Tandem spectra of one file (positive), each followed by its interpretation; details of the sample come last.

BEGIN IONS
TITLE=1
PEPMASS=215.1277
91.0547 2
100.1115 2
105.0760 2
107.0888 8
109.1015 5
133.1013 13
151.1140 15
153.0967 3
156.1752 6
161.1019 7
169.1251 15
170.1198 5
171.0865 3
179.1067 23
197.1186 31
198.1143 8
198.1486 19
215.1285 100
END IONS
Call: Likely formula C11H18O4 ([M+H]+, ion C11H19O4+). RT = 182 s

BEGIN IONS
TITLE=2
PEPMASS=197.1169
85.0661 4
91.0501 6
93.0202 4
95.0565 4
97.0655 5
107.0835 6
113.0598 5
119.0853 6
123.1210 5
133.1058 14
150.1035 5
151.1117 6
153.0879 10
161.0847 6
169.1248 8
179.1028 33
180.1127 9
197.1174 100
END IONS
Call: Ion formula C11H17O3+; adduct and structure open. RT = 176 s

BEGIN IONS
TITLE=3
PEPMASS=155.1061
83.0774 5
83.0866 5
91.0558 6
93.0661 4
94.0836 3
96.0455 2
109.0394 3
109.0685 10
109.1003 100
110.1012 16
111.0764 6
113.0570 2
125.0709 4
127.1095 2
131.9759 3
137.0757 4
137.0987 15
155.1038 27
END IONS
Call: Likely formula C9H14O2 ([M+H]+, ion C9H15O2+). A better scan would help confirm this. RT = 206 s.
Peak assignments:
- m/z 83.0866 C6H11+ loss of C3H4O2
- m/z 91.0558 C7H7+ loss of C2H8O2
- m/z 109.1003 C8H13+ loss of CH2O2

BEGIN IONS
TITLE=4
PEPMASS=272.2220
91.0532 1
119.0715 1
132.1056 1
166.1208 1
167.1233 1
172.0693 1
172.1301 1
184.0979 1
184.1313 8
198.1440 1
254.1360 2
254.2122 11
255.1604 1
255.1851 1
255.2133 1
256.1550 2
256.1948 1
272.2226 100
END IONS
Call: Likely formula C15H29NO3 ([M+H]+, ion C15H30NO3+). RT = 189 s.
Peak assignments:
- m/z 91.0532 C7H7+ loss of C8H23NO3
- m/z 119.0715 C5H11O3+ loss of C10H19N
- m/z 184.1313 C10H18NO2+ loss of C5H12O
- m/z 254.2122 C15H28NO2+ loss of H2O
- m/z 272.2226 C15H30NO3+ precursor

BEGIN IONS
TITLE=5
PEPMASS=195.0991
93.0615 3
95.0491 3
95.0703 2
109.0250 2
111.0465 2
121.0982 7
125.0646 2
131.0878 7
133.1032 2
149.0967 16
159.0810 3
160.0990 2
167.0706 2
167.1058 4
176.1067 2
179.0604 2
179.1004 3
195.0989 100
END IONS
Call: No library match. Formula: undetermined. Precursor loses CO to 167.1058, C2H2O3 to 121.0982. RT = 193 s

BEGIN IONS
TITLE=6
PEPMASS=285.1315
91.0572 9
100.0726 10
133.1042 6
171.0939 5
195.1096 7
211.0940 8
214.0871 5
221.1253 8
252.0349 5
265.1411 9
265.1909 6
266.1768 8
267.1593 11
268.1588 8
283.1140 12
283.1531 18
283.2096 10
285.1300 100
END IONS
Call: Ion formula probably C12H22NaO6+. This ion alone may not settle the call. RT = 182 s

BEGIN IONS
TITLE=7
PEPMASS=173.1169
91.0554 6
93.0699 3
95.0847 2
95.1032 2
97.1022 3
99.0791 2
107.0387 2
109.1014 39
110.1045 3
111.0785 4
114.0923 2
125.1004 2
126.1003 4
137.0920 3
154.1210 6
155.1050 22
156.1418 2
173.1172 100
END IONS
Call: Likely formula C9H16O3 ([M+H]+, ion C9H17O3+). RT = 194 s.
Peak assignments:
- m/z 91.0554 C7H7+ loss of C2H10O3
- m/z 93.0699 C7H9+ loss of C2H8O3
- m/z 95.0847 C7H11+ loss of C2H6O3
- m/z 97.1022 C7H13+ loss of C2H4O3
- m/z 99.0791 C6H11O+ loss of C3H6O2
- m/z 109.1014 C8H13+ loss of CH2O2 + H2O
- m/z 155.1050 C9H15O2+ loss of H2O
- m/z 173.1172 C9H17O3+ precursor

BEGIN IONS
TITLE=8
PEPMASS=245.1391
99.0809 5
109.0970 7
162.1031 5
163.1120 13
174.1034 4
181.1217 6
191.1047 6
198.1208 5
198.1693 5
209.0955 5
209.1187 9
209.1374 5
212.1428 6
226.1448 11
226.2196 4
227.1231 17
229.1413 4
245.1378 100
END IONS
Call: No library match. Formula: undetermined. Precursor loses 2 H2O to 209.1187, C6H10O4 to 99.0809. RT = 206 s

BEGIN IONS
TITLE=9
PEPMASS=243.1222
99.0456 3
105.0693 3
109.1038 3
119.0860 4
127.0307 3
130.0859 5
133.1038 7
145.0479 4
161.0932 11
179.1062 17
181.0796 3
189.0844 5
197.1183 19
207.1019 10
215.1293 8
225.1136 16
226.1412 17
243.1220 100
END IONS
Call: Ion formula probably C12H19O5+. RT = 176 s.
Peak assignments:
- m/z 99.0456 C5H7O2+ loss of C7H12O3
- m/z 105.0693 C8H9+ loss of C4H10O5
- m/z 119.0860 C9H11+ loss of C3H8O5
- m/z 145.0479 C6H9O4+ loss of C6H10O
- m/z 179.1062 C11H15O2+ loss of CH2O2 + H2O
- m/z 197.1183 C11H17O3+ loss of CH2O2
- m/z 207.1019 C12H15O3+ loss of 2 H2O
- m/z 215.1293 C11H19O4+ loss of CO
- m/z 225.1136 C12H17O4+ loss of H2O
- m/z 243.1220 C12H19O5+ precursor

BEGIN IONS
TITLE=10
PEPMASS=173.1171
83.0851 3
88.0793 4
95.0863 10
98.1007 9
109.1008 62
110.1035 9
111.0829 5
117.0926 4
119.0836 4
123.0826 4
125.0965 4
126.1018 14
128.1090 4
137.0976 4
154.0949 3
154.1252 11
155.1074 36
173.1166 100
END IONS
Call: Likely formula C9H16O3 ([M+H]+, ion C9H17O3+). RT = 193 s.
Chance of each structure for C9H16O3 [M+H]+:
- 5-ethyl-3-(2-hydroxypropan-2-yl)oxolan-2-one, CCC1CC(C(C)(C)O)C(=O)O1 (5%)
- Hexacyclonate, O=C(O)CC1(CO)CCCCC1 (4%)
- 5-hydroxy-3-pentyloxolan-2-one, CCCCCC1CC(O)OC1=O (3%)
- something else (88%)
Peak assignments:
- m/z 83.0851 C6H11+ loss of C3H6O3
- m/z 95.0863 C7H11+ loss of C2H6O3
- m/z 109.1008 C8H13+ loss of CH2O2 + H2O
- m/z 117.0926 C6H13O2+ loss of C3H4O
- m/z 125.0965 C8H13O+ loss of CH4O2
- m/z 137.0976 C9H13O+ loss of 2 H2O
- m/z 155.1074 C9H15O2+ loss of H2O
- m/z 173.1166 C9H17O3+ precursor

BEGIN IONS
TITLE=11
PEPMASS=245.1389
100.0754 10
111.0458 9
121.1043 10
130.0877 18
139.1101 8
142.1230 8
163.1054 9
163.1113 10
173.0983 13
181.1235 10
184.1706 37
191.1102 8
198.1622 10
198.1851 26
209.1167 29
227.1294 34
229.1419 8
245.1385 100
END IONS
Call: Ion formula C12H21O5+; adduct and structure open. A better scan would help confirm this. RT = 193 s

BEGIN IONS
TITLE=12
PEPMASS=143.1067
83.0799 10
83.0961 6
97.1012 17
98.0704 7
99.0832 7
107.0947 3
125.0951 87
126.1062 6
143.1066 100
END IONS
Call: Likely formula C8H14O2 ([M+H]+, ion C8H15O2+). A better scan would help confirm this. RT = 186 s.
Chance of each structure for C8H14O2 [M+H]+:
- gamma-Octanolactone, CCCCC1CCC(=O)O1 (19%)
- CCCC1CCCC(=O)O1 (13%)
- something else (68%)
Peak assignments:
- m/z 97.1012 C7H13+ loss of CH2O2
- m/z 125.0951 C8H13O+ loss of H2O
- m/z 143.1066 C8H15O2+ precursor

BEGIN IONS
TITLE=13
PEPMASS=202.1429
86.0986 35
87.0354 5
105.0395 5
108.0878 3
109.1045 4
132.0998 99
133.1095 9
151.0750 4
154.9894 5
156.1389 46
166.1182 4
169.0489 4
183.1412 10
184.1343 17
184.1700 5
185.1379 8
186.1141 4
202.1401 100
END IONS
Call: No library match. Formula: undetermined. Precursor loses H2O to 184.1343, CH2O2 to 156.1389. RT = 196 s

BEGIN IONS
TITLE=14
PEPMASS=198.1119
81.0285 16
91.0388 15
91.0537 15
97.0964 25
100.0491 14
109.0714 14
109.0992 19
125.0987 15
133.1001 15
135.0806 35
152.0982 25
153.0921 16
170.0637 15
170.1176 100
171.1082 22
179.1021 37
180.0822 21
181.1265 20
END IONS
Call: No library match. Formula: undetermined. Precursor loses CO to 170.1176, CH3NO to 153.0921. Fragments with one fitting formula: 91.0388 C3H7O3+. RT = 186 s

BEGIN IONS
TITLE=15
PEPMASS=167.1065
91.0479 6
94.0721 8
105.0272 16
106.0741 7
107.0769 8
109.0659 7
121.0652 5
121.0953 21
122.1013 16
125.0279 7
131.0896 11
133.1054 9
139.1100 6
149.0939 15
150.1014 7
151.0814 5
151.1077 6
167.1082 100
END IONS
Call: Ion formula probably C10H15O2+. RT = 202 s

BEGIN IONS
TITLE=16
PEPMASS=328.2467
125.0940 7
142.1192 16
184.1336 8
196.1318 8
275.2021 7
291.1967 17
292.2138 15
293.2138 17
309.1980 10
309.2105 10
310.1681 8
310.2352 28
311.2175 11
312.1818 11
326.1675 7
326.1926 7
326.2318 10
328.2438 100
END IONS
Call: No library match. Tentative formulas, best first: C18H34NO4+ (36% of fragment height). If right, neutral C18H33NO4, [M+H]+. Assuming C18H34NO4+: peaks explained: 310.2352 C18H32NO3+, 293.2138 C18H29O3+, 275.2021 C18H27O2+, 196.1318 C11H18NO2+, 184.1336 C10H18NO2+. Precursor loses H2O to 310.2352. RT = 209 s

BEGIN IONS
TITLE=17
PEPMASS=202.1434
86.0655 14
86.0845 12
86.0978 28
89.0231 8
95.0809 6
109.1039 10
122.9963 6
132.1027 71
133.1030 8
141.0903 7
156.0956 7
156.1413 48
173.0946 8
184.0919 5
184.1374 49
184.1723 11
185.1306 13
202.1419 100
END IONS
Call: Likely formula C10H19NO3 ([M+H]+, ion C10H20NO3+). RT = 192 s

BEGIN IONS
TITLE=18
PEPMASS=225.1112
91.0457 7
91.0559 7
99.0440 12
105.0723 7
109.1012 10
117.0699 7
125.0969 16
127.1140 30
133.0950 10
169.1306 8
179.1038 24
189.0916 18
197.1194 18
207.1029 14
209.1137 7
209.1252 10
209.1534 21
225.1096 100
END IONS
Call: Ion formula probably C12H17O4+. RT = 176 s

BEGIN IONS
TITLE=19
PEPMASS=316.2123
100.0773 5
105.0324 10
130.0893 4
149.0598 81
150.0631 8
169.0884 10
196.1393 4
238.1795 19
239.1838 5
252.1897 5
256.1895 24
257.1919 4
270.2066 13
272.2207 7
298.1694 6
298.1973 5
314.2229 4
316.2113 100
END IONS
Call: Ion formula probably C16H30NO5+. RT = 182 s.
Peak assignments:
- m/z 100.0773 C5H10NO+
- m/z 105.0324 C7H5O+
- m/z 149.0598 C9H9O2+ loss of C7H21NO3
- m/z 238.1795 C14H24NO2+ loss of C2H6O3
- m/z 256.1895 C14H26NO3+ loss of C2H4O2
- m/z 270.2066 C15H28NO3+ loss of CH2O2
- m/z 272.2207 C15H30NO3+ loss of CO2
- m/z 316.2113 C16H30NO5+ precursor

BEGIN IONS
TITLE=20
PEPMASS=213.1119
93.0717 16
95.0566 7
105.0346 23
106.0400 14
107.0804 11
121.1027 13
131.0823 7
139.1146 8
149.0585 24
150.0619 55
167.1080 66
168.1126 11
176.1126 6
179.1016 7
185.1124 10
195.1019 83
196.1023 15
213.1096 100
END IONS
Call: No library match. Formula: undetermined. Precursor loses H2O to 195.1019, CH2O2 to 167.1080. Fragments with one fitting formula: 121.1027 C9H13+, 107.0804 C3H11N2O2+, 93.0717 C7H9+. RT = 202 s

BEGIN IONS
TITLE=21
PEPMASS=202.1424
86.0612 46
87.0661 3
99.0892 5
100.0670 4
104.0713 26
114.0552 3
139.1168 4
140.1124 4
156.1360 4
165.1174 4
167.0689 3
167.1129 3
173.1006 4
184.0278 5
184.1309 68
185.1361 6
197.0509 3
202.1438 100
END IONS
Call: Likely formula C10H19NO3 ([M+H]+, ion C10H20NO3+). RT = 179 s.
Peak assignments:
- m/z 86.0612 C4H8NO+ loss of C6H12O2
- m/z 104.0713 C4H10NO2+ loss of C6H10O
- m/z 114.0552 C5H8NO2+ loss of C5H12O
- m/z 202.1438 C10H20NO3+ precursor

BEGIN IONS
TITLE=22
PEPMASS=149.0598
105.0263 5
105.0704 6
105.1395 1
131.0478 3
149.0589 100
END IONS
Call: Likely formula C9H8O2 ([M+H]+, ion C9H9O2+). RT = 182 s.
Chance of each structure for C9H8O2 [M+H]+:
- 3-oxadispiro[3.0.45.14]deca-6,8-dien-2-one, O=C1CC2(CC23C=CC=C3)O1 (8%)
- 7,7a-dihydro-1aH-oxireno[2,3-b]chromene, c1ccc2c(c1)CC1OC1O2 (7%)
- something else (85%)
Peak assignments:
- m/z 105.0704 C8H9+ loss of CO2
- m/z 131.0478 C9H7O+ loss of H2O
- m/z 149.0589 C9H9O2+ precursor

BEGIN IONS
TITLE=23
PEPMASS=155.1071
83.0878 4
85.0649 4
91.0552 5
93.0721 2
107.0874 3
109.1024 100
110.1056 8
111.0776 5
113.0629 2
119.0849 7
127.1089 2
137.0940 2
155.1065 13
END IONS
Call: Likely formula C9H14O2 ([M+H]+, ion C9H15O2+). A better scan would help confirm this. RT = 195 s.
Chance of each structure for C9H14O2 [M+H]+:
- 4-methyl-2-propan-2-yl-2,3-dihydropyran-6-one, CC1=CC(=O)OC(C(C)C)C1 (34%)
- 2-nonen-4-olide, CCCCCC1C=CC(=O)O1 (14%)
- 2-butan-2-yl-2,3-dihydropyran-6-one, CCC(C)C1CC=CC(=O)O1 (3%)
- 2-butyl-3-methyl-2H-furan-5-one, CCCCC1OC(=O)C=C1C (3%)
- 2-(3-methylcyclohexen-1-yl)acetic acid, CC1C=C(CC(=O)O)CCC1 (3%)
- something else (43%)
Peak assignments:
- m/z 85.0649 C5H9O+ loss of C4H6O
- m/z 91.0552 C7H7+ loss of C2H8O2
- m/z 109.1024 C8H13+ loss of CH2O2
- m/z 119.0849 C9H11+ loss of 2 H2O
- m/z 155.1065 C9H15O2+ precursor

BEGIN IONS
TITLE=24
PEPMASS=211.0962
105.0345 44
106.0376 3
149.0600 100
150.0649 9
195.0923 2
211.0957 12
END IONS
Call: [M+H]+ of C11H14O4, probably 2-(2-Hydroxyethoxy)ethyl benzoate, O=C(OCCOCCO)c1ccccc1. RT = 203 s.
Chance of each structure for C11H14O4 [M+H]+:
- 2-(2-Hydroxyethoxy)ethyl benzoate, O=C(OCCOCCO)c1ccccc1 (76%)
- something else (24%)
Peak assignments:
- m/z 105.0345 C7H5O+ benzoyl
- m/z 149.0600 C9H9O2+ (*CCOC(=O)c1ccccc1)
- m/z 211.0957 C11H15O4+ precursor

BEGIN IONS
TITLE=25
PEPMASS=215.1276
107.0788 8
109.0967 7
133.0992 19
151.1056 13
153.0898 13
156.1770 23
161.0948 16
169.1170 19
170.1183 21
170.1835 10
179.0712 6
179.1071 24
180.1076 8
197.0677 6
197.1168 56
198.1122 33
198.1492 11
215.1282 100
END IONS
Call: Ion formula probably C11H19O4+. RT = 183 s

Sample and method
Organism: Homo sapiens
Instrument: maXis
Run details: material: skin swab; extract: 80% methanol; method: reverse phase C18, positive ESI, maXis II; treatment: decomposition of donor body outdoors; clinical group: deceased
Data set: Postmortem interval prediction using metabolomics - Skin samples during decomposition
